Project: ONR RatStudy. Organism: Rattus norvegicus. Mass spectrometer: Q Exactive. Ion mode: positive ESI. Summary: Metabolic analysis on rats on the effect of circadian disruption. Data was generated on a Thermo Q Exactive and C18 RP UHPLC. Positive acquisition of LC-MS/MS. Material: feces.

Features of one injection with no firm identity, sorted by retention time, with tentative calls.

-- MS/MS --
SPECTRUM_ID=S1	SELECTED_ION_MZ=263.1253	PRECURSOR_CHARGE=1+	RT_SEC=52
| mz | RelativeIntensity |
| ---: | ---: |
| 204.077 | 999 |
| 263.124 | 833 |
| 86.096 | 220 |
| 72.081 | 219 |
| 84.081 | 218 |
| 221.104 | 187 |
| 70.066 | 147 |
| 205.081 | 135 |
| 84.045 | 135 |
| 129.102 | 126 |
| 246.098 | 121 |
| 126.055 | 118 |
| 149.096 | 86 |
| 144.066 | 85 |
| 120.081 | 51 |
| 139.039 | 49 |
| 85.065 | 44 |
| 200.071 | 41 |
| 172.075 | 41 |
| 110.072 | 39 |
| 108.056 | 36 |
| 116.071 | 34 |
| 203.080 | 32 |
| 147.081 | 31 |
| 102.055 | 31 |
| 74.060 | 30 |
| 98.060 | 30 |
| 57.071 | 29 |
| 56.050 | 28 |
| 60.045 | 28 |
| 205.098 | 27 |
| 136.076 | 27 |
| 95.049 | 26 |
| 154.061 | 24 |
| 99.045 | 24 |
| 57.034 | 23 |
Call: Neutral losses: NH3 to 246.098. Low-mass fragments fit 144.066 C6H10NO3+, 126.055 C6H8NO2+, 120.081 C8H10N+, 86.096 C5H12N+, 84.081 C5H10N+, 84.045 C4H6NO+, 72.081 C4H10N+, 70.066 C4H8N+.

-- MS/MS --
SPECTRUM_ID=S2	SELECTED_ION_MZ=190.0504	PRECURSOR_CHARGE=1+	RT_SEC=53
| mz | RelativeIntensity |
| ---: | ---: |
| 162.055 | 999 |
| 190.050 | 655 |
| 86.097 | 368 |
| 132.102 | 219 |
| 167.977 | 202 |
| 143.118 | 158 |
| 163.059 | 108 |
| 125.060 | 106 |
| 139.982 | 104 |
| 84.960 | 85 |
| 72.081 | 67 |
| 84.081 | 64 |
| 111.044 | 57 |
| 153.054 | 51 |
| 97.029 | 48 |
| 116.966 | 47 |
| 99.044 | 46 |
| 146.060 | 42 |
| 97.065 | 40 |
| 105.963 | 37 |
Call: [M+H]+ of C10H7NO3; a weak lead is Kynurenic acid, O=C(O)c1cc(=O)c2ccccc2[nH]1 or something close to it.

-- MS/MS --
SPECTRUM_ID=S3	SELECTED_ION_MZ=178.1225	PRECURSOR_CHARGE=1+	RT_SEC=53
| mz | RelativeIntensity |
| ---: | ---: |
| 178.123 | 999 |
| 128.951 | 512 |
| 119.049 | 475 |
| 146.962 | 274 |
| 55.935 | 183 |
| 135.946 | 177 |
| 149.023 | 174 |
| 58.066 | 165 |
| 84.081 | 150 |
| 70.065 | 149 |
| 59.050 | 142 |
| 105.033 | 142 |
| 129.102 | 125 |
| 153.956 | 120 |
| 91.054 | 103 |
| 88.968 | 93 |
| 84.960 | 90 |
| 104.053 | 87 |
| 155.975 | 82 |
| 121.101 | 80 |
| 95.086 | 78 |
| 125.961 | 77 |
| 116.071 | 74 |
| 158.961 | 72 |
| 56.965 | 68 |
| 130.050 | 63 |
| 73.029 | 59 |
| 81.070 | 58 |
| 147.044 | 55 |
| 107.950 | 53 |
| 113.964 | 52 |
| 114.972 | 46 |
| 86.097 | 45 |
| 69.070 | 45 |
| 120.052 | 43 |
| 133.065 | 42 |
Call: Ion formula C11H16NO+; adduct and structure open.

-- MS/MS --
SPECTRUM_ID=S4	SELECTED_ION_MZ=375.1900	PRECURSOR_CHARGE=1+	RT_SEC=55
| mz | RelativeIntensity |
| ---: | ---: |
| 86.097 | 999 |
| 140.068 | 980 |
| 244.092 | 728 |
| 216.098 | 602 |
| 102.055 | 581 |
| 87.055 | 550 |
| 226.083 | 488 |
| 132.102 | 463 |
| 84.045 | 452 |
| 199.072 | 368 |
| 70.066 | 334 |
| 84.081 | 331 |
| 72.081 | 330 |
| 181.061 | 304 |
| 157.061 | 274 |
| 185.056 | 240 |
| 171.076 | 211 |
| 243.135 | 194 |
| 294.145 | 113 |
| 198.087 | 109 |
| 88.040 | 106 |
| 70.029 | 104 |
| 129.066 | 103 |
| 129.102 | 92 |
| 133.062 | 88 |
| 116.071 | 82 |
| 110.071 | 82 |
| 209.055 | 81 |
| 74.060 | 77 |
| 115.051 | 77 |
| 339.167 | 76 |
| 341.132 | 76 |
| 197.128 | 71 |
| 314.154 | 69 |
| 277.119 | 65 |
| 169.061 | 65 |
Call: [M+H]+ of C15H26N4O7; a weak lead is Asn-Glu-Ile, CCC(C)C(NC(=O)C(CCC(=O)O)NC(=O)C(N)CC(N)=O)C(=O)O or something close to it.
Structure candidates for C15H26N4O7 [M+H]+, most likely first: Asn-Glu-Ile, CCC(C)C(NC(=O)C(CCC(=O)O)NC(=O)C(N)CC(N)=O)C(=O)O: 0.34 | Asn-Glu-Leu, CC(C)CC(NC(=O)C(CCC(=O)O)NC(=O)C(N)CC(N)=O)C(=O)O: 0.03 | other: 0.63
Peak assignments: 70.029: C3H4NO+ | 70.066: C4H8N+ | 72.081: C4H10N+ | 74.060: C3H8NO+ | 84.045: C4H6NO+ | 84.081: C5H10N+ | 86.097: C5H12N+ | 87.055: C3H7N2O+ | 88.040: C3H6NO2+ | 102.055: C4H8NO2+ | 110.071: C5H8N3+ | 115.051: C4H7N2O2+ | 116.071: C5H10NO2+ | 129.066: C5H9N2O2+ | 129.102: C6H13N2O+ | 132.102: C6H14NO2+ | 133.062: C4H9N2O3+ | 157.061: C6H9N2O3+ | 169.061: C7H9N2O3+ | 171.076: C7H11N2O3+ | 181.061: C8H9N2O3+ | 185.056: C7H9N2O4+ | 197.128: C10H17N2O2+ | 198.087: C8H12N3O3+ | 199.072: C8H11N2O4+ | 216.098: C8H14N3O4+ | 226.083: C9H12N3O4+ | 243.135: C11H19N2O4+ | 244.092: C9H14N3O5+ | 277.119: C14H17N2O4+ loss of CH10N2O3 | 294.145: C14H20N3O4+ loss of CH7NO3 | 339.167: C15H23N4O5+ loss of 2 H2O

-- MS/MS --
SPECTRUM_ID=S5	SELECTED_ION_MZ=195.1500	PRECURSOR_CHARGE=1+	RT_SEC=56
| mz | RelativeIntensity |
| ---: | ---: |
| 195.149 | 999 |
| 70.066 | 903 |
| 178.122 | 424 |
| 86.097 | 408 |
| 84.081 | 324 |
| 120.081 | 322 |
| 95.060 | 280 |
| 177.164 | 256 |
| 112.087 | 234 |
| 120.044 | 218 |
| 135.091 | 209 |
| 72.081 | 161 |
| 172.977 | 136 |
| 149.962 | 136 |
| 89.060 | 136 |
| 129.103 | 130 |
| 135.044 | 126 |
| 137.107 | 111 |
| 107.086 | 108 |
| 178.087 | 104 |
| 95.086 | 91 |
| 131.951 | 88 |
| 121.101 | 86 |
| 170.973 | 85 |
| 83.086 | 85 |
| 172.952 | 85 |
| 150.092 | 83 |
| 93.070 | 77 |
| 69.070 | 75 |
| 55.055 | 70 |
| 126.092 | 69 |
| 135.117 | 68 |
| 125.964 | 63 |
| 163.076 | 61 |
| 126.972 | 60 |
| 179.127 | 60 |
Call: Ion formula probably C11H19N2O+. This scan alone may not settle the call.
Peak assignments: 55.055: C4H7+ | 69.070: C5H9+ | 70.066: C4H8N+ | 72.081: C4H10N+ | 83.086: C6H11+ | 84.081: C5H10N+ | 86.097: C5H12N+ | 93.070: C7H9+ | 95.060: C5H7N2+ | 95.086: C7H11+ | 107.086: C8H11+ loss of C3H8N2O | 120.081: C8H10N+ loss of C3H9NO | 121.101: C9H13+ loss of C2H6N2O | 126.092: C7H12NO+ loss of C4H7N | 129.103: C6H13N2O+ loss of C5H6 | 135.091: C8H11N2+ loss of C3H8O | 135.117: C10H15+ loss of CH4N2O | 137.107: C8H13N2+ loss of C3H6O | 150.092: C9H12NO+ loss of C2H7N | 178.122: C11H16NO+ loss of NH3 | 195.149: precursor

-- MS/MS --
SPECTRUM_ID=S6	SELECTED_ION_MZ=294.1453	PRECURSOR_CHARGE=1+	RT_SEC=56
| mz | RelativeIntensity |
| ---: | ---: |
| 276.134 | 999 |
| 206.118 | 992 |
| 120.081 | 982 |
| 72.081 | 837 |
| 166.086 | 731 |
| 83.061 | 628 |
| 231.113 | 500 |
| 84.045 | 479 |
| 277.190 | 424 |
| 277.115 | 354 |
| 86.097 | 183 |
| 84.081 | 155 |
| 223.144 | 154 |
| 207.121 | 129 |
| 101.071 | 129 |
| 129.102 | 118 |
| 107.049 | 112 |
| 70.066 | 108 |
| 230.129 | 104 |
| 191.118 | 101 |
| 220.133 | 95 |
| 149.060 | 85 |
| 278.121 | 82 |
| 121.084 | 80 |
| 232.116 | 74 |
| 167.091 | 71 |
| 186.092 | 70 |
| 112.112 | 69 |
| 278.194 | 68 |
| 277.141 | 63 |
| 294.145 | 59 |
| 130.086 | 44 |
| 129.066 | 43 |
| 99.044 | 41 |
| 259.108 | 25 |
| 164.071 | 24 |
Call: [M+H]+ of C14H19N3O4; a weak lead is Gln-Phe, NC(=O)CCC(N)C(=O)NC(Cc1ccccc1)C(=O)O or something close to it. Class: Carboxylic acids and derivatives.
Structure candidates for C14H19N3O4 [M+H]+, most likely first: Gln-Phe, NC(=O)CCC(N)C(=O)NC(Cc1ccccc1)C(=O)O: 0.66 | other: 0.34
Peak assignments: 70.066: C4H8N+ | 72.081: C4H10N+ | 83.061: C4H7N2+ | 84.045: C4H6NO+ | 84.081: C5H10N+ | 86.097: C5H12N+ | 99.044: C5H7O2+ | 101.071: C4H9N2O+ | 107.049: C7H7O+ | 112.112: C7H14N+ | 120.081: C8H10N+ | 129.066: C5H9N2O2+ | 129.102: C6H13N2O+ | 130.086: C6H12NO2+ | 149.060: C9H9O2+ | 166.086: C9H12NO2+ | 186.092: C12H12NO+ | 191.118: C11H15N2O+ | 206.118: C12H16NO2+ loss of C2H4N2O2 | 220.133: C13H18NO2+ loss of CH2N2O2 | 223.144: C12H19N2O2+ loss of C2HNO2 | 230.129: C13H16N3O+ loss of CH2O2 + H2O | 231.113: C13H15N2O2+ loss of CH5NO2 | 276.134: C14H18N3O3+ loss of H2O | 294.145: precursor

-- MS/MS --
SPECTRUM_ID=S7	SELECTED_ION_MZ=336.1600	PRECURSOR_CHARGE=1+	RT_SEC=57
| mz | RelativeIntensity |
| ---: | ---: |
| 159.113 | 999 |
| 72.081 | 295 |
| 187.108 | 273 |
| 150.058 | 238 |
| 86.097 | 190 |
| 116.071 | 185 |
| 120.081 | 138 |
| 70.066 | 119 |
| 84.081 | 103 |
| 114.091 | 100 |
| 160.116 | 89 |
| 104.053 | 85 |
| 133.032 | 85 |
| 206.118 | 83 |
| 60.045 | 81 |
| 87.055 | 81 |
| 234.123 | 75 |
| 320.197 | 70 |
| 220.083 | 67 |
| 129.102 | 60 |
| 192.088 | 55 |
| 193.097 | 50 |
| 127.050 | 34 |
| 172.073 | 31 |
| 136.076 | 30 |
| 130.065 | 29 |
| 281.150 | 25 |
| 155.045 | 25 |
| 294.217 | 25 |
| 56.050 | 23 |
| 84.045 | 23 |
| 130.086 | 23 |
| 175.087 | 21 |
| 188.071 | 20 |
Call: [M+H]+ of C13H25N3O5S; a weak lead is Ser-Val-Met, CSCCC(NC(=O)C(NC(=O)C(N)CO)C(C)C)C(=O)O or something close to it.
Structure candidates for C13H25N3O5S [M+H]+, most likely first: Ser-Val-Met, CSCCC(NC(=O)C(NC(=O)C(N)CO)C(C)C)C(=O)O: 0.62 | other: 0.38
Peak assignments: 60.045: C2H6NO+ | 70.066: C4H8N+ | 72.081: C4H10N+ | 84.081: C5H10N+ | 86.097: C5H12N+ | 87.055: C3H7N2O+ | 104.053: C4H10NS+ | 114.091: C6H12NO+ | 116.071: C5H10NO2+ | 120.081: C8H10N+ | 129.102: C6H13N2O+ | 133.032: C5H9O2S+ | 150.058: C5H12NO2S+ | 159.113: C7H15N2O2+ | 187.108: C8H15N2O3+ | 193.097: C10H13N2O2+ | 206.118: C12H16NO2+ | 234.123: C12H16N3O2+

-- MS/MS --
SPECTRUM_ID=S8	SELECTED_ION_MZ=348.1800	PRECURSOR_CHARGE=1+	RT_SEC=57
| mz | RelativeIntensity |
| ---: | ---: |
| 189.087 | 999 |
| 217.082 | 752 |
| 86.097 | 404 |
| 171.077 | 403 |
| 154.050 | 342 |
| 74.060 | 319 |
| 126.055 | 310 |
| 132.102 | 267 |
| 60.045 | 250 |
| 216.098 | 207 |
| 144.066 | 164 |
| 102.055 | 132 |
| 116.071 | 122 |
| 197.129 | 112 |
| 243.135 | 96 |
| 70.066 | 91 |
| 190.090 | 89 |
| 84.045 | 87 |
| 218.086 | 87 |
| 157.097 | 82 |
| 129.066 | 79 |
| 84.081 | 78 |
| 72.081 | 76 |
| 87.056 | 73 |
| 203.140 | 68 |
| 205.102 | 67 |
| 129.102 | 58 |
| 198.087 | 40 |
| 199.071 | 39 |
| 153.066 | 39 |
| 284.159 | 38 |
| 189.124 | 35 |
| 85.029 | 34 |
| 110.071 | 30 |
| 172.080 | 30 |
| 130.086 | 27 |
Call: Low-mass fragments fit 144.066 C6H10NO3+, 126.055 C6H8NO2+, 116.071 C5H10NO2+, 102.055 C4H8NO2+, 87.056 C3H7N2O+, 86.097 C5H12N+, 84.081 C5H10N+, 84.045 C4H6NO+, 74.060 C3H8NO+, 72.081 C4H10N+, 70.066 C4H8N+, 60.045 C2H6NO+.

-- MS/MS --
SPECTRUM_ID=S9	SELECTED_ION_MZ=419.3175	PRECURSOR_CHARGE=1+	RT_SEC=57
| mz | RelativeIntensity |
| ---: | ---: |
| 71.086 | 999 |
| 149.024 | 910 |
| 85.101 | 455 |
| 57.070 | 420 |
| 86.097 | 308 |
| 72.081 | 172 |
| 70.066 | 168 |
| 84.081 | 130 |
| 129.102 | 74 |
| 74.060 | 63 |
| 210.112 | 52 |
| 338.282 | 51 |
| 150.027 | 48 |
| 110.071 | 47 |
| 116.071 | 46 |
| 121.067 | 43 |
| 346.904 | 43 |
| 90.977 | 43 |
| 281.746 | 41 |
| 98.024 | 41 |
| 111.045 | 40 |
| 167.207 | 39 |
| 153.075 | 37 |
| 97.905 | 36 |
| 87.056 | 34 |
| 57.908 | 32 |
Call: Low-mass fragments fit 86.097 C5H12N+, 85.101 C6H13+, 84.081 C5H10N+, 74.060 C3H8NO+, 72.081 C4H10N+, 71.086 C5H11+, 70.066 C4H8N+, 57.070 C4H9+.

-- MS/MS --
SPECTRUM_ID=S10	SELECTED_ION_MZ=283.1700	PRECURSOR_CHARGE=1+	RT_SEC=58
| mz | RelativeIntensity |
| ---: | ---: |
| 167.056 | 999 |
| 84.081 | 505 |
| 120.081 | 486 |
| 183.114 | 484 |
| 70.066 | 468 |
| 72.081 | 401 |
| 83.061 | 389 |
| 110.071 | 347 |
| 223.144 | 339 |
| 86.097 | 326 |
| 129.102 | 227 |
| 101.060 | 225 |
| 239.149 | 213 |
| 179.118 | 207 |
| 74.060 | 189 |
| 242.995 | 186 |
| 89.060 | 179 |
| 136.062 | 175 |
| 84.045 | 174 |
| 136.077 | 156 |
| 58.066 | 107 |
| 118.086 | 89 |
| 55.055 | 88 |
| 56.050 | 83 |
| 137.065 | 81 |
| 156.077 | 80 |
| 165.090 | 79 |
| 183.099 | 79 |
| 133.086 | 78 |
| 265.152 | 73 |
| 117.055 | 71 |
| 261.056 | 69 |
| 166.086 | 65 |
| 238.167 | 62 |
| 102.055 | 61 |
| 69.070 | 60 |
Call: Low-mass fragments fit 120.081 C8H10N+, 118.086 C5H12NO2+, 89.060 C4H9O2+, 86.097 C5H12N+, 84.081 C5H10N+, 83.061 C4H7N2+, 74.060 C3H8NO+, 72.081 C4H10N+, 70.066 C4H8N+, 69.070 C5H9+, 58.066 C3H8N+, 56.050 C3H6N+, 55.055 C4H7+.

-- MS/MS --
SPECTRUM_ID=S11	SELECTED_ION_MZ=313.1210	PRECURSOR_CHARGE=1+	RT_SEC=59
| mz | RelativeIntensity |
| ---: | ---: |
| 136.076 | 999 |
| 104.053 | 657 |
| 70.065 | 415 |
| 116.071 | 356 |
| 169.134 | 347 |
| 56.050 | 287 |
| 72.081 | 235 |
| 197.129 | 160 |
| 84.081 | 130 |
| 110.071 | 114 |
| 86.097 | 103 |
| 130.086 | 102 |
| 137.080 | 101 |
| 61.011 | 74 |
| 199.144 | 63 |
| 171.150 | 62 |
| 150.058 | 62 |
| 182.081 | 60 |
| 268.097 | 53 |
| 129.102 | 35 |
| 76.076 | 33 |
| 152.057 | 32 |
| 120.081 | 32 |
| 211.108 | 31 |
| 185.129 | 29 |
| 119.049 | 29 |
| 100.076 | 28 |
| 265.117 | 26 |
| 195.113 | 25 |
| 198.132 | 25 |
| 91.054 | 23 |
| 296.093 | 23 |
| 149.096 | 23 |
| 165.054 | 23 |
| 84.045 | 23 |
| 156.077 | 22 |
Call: [M+H]+ of C14H20N2O4S; probably Methionyl-tyrosine, CSCCC(N)C(=O)NC(Cc1ccc(O)cc1)C(=O)O or a near isomer.
Structure candidates for C14H20N2O4S [M+H]+, most likely first: Methionyl-tyrosine, CSCCC(N)C(=O)NC(Cc1ccc(O)cc1)C(=O)O: 0.75 | other: 0.25
Peak assignments: 56.050: C3H6N+ | 61.011: C2H5S+ | 70.065: C4H8N+ | 72.081: C4H10N+ | 84.081: C5H10N+ | 86.097: C5H12N+ | 104.053: C4H10NS+ | 116.071: C5H10NO2+ | 130.086: C6H12NO2+ | 136.076: C8H10NO+ | 150.058: C5H12NO2S+ | 169.134: C9H17N2O+ | 182.081: C9H12NO3+ | 197.129: C10H17N2O2+ | 199.144: C10H19N2O2+

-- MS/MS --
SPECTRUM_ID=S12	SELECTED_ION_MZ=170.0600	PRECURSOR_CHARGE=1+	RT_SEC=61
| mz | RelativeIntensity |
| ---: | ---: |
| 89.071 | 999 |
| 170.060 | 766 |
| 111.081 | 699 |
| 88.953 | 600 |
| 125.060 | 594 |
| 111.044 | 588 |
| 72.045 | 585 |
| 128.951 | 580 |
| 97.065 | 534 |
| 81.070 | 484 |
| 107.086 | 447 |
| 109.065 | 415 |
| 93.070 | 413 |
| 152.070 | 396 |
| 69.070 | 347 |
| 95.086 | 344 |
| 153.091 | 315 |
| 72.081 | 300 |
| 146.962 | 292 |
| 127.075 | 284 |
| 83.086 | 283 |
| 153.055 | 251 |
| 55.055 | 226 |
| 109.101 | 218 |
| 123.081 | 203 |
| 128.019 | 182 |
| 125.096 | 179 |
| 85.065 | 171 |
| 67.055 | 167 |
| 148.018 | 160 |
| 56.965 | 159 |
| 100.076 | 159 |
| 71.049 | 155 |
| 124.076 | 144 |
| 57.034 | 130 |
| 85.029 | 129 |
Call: Ion formula probably C11H8NO+. This ion alone may not settle the call. Much of the strong signal is not assigned to this ion.

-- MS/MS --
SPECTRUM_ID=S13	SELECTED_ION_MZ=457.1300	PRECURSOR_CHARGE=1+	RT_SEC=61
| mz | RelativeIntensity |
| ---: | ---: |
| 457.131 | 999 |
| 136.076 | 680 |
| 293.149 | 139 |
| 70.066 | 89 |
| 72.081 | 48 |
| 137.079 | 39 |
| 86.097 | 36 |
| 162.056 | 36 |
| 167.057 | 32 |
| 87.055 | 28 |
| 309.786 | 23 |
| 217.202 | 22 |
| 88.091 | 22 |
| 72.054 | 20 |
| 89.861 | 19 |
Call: Low-mass fragments fit 86.097 C5H12N+, 72.081 C4H10N+, 70.066 C4H8N+.

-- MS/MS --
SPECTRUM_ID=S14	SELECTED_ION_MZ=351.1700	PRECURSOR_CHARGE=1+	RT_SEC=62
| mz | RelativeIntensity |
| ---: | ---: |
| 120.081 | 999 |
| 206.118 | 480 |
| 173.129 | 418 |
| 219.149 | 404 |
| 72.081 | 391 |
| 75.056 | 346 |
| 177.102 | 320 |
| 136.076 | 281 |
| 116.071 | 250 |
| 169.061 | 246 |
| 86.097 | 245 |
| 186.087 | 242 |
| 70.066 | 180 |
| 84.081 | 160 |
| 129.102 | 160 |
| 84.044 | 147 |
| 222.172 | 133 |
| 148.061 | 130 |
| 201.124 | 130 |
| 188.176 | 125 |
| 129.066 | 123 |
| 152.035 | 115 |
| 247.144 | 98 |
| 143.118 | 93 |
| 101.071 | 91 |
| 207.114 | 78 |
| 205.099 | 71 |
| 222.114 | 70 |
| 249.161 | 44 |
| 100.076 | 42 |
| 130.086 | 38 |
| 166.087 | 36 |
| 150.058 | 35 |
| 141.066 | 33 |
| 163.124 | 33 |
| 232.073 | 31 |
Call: Low-mass fragments fit 169.061 C7H9N2O3+, 120.081 C8H10N+, 116.071 C5H10NO2+, 101.071 C4H9N2O+, 86.097 C5H12N+, 84.081 C5H10N+, 84.044 C4H6NO+, 75.056 C2H7N2O+, 72.081 C4H10N+, 70.066 C4H8N+.

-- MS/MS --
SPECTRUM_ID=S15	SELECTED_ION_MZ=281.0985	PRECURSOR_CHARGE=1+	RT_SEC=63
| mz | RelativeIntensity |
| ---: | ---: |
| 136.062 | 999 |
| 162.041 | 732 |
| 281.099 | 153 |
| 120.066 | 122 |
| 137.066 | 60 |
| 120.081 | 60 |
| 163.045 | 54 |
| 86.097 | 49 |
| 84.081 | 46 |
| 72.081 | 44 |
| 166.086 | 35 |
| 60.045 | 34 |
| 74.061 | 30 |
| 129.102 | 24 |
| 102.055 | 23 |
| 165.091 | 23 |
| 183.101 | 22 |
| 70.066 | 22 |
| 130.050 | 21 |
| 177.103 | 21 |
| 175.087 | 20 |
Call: [M+H]+ of C10H12N6O4; best candidate, uncertain: 3-hydroxy-2-(7H-purin-6-ylcarbamoylamino)butanoic acid, CC(O)C(NC(=O)Nc1ncnc2nc[nH]c12)C(=O)O.
Structure candidates for C10H12N6O4 [M+H]+, most likely first: 3-hydroxy-2-(7H-purin-6-ylcarbamoylamino)butanoic acid, CC(O)C(NC(=O)Nc1ncnc2nc[nH]c12)C(=O)O: 0.64 | other: 0.36
Peak assignments: 72.081: C4H10N+ | 84.081: C5H10N+ | 120.066: C4H10NO3+ | 136.062: C5H6N5+ | 162.041: C6H4N5O+ | 281.099: precursor
